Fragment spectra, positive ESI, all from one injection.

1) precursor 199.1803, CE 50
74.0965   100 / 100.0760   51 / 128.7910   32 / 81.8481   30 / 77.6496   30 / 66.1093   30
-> C11H23N2O+; most likely C11H22N2O as [M+H]+. No structure assigned. (p = 0.89). It comes off at 7.1 min.
Ranked candidates for C11H22N2O [M+H]+: 0.21 3-cyclohexyl-1,1-diethylurea, CCN(CC)C(=O)NC1CCCCC1 | 0.79 not listed
Assigned peaks: m/z 74.0965 C4H12N+ | m/z 100.0760 C5H10NO+ (loss of C6H13N)

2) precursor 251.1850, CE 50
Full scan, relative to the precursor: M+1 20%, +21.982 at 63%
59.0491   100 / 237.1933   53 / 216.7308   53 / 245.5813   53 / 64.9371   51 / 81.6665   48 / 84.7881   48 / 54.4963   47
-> Tentative composition C12H27O5+. Much of the strong signal is not assigned to this ion. It comes off at 7.2 min.

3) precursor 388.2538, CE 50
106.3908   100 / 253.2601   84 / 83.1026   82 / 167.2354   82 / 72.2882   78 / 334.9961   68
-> Tentative composition C16H38NO9+. A better scan would help confirm this. Much of the strong signal is not assigned to this ion. It comes off at 7.2 min.

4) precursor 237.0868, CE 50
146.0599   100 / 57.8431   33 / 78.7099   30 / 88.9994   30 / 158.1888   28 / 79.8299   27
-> Tentative composition C11H13N2O4+. It comes off at 7.2 min.

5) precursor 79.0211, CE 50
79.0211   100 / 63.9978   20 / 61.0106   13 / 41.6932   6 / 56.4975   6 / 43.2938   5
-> Likely Dimethyl sulfoxide, C[S+](C)[O-] (C2H6OS, [M+H]+). (p = 0.90). It comes off at 7.2 min.
Ranked candidates for C2H6OS [M+H]+: 0.90 Dimethyl sulfoxide, C[S+](C)[O-] | 0.10 not listed
Assigned peaks: m/z 61.0106 C2H5S+ (loss of H2O) | m/z 79.0211 C2H7OS+ precursor

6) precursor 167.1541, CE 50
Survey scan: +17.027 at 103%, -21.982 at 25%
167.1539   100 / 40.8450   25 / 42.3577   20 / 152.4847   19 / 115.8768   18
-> Tentative composition C10H19N2+. Another ion of the same compound would help confirm this. It comes off at 7.2 min.

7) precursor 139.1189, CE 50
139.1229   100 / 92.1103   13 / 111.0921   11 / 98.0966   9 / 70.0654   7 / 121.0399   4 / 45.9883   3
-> Possibly a dimer of the ion at 70.0654. The spectrum may be mixed. It comes off at 7.2 min.

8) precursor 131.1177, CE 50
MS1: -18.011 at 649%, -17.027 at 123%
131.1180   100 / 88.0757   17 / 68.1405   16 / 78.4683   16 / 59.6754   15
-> The ion is C6H15N2O+. A better scan would help confirm this. It comes off at 7.2 min.

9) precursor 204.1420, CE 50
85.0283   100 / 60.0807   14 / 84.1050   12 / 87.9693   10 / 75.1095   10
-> Tentatively N-Acetylisoputreanine, CC(=O)NCCCNCCCC(=O)O (C9H18N2O3, [M+H]+). The selected precursor is its M+1 isotope peak. (p = 0.51) The spectrum may be mixed. It comes off at 7.2 min.

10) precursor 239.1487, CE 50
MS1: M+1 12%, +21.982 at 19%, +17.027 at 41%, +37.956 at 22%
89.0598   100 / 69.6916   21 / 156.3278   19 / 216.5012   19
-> The ion is C10H23O6+. A better scan would help confirm this. (p = 0.95). It comes off at 7.2 min.
Ranked candidates for C10H22O6 [M+H]+: 0.38 pentaethylene glycol, OCCOCCOCCOCCOCCO | 0.62 not listed
Assigned peaks: m/z 89.0598 C4H9O2+

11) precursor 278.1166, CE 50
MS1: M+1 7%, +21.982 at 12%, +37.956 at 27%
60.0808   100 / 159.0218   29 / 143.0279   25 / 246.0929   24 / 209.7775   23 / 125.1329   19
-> The ion is C10H20N3O4S+. A better scan would help confirm this. (p = 0.93). It comes off at 7.2 min.
Assigned peaks: m/z 60.0808 C3H10N+ | m/z 125.1329 C9H17+ | m/z 143.0279 C5H7N2OS+ | m/z 159.0218 C5H7N2O2S+

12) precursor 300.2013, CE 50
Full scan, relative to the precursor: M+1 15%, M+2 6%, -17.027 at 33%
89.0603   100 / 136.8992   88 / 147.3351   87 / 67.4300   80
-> The ion is C12H30NO7+. Another ion of the same compound would help confirm this. Much of the strong signal is not assigned to this ion. It comes off at 7.2 min.

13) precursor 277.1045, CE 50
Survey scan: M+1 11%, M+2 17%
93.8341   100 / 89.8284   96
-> The ion is C10H22KO6+. Another ion of the same compound would help confirm this. Much of the strong signal is not assigned to this ion. It comes off at 7.2 min.

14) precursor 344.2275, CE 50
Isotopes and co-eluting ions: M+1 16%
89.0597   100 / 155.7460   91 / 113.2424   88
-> Tentative composition C14H34NO8+. A better scan would help confirm this. Much of the strong signal is not assigned to this ion. It comes off at 7.2 min.

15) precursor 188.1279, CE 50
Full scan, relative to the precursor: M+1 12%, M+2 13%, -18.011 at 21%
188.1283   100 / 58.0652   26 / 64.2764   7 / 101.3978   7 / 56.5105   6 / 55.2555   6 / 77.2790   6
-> The ion is C9H18NO3+. A better scan would help confirm this. It comes off at 7.2 min.

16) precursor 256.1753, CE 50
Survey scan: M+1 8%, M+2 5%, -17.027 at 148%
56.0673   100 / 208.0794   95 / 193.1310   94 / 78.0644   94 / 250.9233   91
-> The ion is C10H26NO6+. Another ion of the same compound would help confirm this. Much of the strong signal is not assigned to this ion. It comes off at 7.2 min.

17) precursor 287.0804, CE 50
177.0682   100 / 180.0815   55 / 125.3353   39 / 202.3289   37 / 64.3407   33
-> Tentative composition C9H21O6P2+. A better scan would help confirm this. The spectrum may be mixed. It comes off at 7.2 min.

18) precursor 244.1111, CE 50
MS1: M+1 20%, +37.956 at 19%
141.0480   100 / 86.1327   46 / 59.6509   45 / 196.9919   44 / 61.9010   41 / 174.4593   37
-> Tentative composition C10H18N3O2S+. A better scan would help confirm this. Much of the strong signal is not assigned to this ion. It comes off at 7.2 min.

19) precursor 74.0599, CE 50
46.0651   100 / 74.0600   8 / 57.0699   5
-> C3H8NO+; most likely C3H7NO as [M+H]+. No structure assigned. (p = 0.98) The spectrum may be mixed. It comes off at 7.2 min.
Ranked candidates for C3H7NO [M+H]+: 0.49 Dimethylformamide, CN(C)C=O | 0.11 N-Methylacetamide, CNC(C)=O | 0.40 not listed
Assigned peaks: m/z 46.0651 C2H8N+ (loss of CO) | m/z 74.0600 C3H8NO+ precursor

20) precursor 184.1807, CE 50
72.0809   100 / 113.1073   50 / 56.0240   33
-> C10H22N3+; most likely C10H21N3 as [M+H]+. No structure assigned. (p = 0.83) The spectrum may be mixed. It comes off at 7.2 min.
Assigned peaks: m/z 72.0809 C4H10N+ | m/z 113.1073 C6H13N2+ (loss of C4H9N)

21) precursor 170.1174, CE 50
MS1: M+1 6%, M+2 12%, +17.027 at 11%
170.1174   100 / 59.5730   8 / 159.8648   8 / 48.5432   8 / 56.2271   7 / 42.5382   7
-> The ion is C9H16NO2+. A better scan would help confirm this. It comes off at 7.2 min.

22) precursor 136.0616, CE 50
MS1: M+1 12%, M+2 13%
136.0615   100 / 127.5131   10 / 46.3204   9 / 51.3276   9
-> The ion is C5H6N5+. A better scan would help confirm this. It comes off at 7.2 min.

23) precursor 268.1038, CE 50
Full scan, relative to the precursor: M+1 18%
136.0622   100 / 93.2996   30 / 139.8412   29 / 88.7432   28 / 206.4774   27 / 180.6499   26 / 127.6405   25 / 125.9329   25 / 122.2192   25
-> Tentative composition C10H14N5O4+. Much of the strong signal is not assigned to this ion. It comes off at 7.2 min.

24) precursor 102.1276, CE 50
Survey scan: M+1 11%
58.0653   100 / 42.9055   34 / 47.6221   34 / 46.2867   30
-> C6H16N+; most likely C6H15N as [M+H]+. No structure assigned. A better scan would help confirm this. (p = 0.78). It comes off at 7.2 min.
Ranked candidates for C6H15N [M+H]+: 0.30 Dipropylamine, CCCNCCC | 0.06 N,N-dimethylbutylamine, CCCCN(C)C | 0.05 4-methylpentan-1-amine, CC(C)CCCN | 0.04 Diisopropylamine, CC(C)NC(C)C | 0.55 not listed
Assigned peaks: m/z 58.0653 C3H8N+ (loss of C3H8)

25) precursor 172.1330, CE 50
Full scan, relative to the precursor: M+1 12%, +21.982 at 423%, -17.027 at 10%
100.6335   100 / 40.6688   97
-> The ion is C9H18NO2+. A better scan would help confirm this. Much of the strong signal is not assigned to this ion. It comes off at 7.2 min.

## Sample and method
Species: Homo sapiens (uninfected)
Acquired on: Thermo Orbitrap Exploris 240
Material: red blood cells
Time: 8 h
Treatment: vehicle (DMSO)
Health: uninfected
Sample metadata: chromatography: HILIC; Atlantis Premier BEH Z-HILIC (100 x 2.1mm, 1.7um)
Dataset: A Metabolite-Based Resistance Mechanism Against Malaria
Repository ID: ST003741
